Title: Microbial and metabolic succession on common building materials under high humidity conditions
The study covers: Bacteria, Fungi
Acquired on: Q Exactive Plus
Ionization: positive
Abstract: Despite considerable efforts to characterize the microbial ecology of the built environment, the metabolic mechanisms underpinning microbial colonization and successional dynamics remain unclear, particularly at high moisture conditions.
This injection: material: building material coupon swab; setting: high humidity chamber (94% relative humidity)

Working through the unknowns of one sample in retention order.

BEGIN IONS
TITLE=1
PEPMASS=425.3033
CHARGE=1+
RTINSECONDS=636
425.3040 56 precursor
411.3260 23
407.2930 29 C28H39O2+ loss of H2O
355.2829 34
337.2722 29 C21H37O3+ loss of C7H4
227.1426 18 C16H19O+
173.0957 22 C12H13O+
163.1479 28 C12H19+
161.1320 19 C12H17+
135.1166 21 C10H15+
121.1013 20 C9H13+
109.1012 29 C8H13+
107.0856 39 C8H11+
95.0858 29 C7H11+
93.0702 26 C7H9+
83.0860 43 C6H11+
81.0704 45 C6H9+
69.0705 100 C5H9+
END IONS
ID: Ion formula C28H41O3+; adduct and structure open. This scan alone may not settle the call. Confidence 0.98.

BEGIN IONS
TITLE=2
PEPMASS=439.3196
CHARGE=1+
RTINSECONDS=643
421.2715 24
393.2801 23 C27H37O2+ loss of C2H6O
351.2664 34 C25H35O+ loss of C4H8O2
268.1815 12 C19H24O+•
239.1444 11
209.1332 10 C16H17+
199.1112 10 C14H15O+
157.1006 10 C12H13+
133.1013 12 C10H13+
121.1013 10 C9H13+
109.1014 21 C8H13+
107.0859 25 C8H11+
97.1014 33 C7H13+
95.0859 21 C7H11+
89.0601 31
83.0859 51 C6H11+
81.0702 40 C6H9+
69.0704 100 C5H9+
END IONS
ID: Best ion formula, uncertain: C29H43O3+. Confidence 0.82.

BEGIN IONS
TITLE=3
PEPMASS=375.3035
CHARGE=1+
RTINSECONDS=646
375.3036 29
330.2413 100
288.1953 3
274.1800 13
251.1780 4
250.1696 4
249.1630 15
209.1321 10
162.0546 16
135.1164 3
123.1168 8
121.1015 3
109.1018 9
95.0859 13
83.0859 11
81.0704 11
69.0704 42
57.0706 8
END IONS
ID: Ion formula C28H39+; adduct and structure open. This scan alone may not settle the call.
